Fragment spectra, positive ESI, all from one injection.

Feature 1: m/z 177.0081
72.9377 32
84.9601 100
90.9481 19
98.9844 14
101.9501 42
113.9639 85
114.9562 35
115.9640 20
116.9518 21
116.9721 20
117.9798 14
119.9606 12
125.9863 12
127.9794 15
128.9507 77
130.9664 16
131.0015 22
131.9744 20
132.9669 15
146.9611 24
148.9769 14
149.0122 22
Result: Likely inorganic or metal-containing ion. (p = 0.80). Eluted at 24.4 min.

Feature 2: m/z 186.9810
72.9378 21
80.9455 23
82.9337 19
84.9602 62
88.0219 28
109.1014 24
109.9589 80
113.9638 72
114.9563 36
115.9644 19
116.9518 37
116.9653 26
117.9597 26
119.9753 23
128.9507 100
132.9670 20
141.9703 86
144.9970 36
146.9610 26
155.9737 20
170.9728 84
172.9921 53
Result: Likely inorganic or metal-containing ion. (p = 0.80). Eluted at 24.4 min.

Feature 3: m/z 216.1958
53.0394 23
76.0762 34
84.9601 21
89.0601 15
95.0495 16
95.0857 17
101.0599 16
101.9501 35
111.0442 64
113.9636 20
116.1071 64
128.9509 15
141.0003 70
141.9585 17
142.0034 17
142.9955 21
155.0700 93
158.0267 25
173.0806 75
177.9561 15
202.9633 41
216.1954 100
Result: Best ion formula, uncertain: C12H26NO2+. Some main peaks are unassigned, so the spectrum may be mixed. Eluted at 24.5 min.

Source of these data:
Sample origin: Nelumbo nucifera
Mass spectrometer: Q Exactive
Study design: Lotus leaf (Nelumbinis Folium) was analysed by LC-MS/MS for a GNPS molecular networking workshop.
Material: leaf
Method: Q Exactive
Study: Workshop molecular network
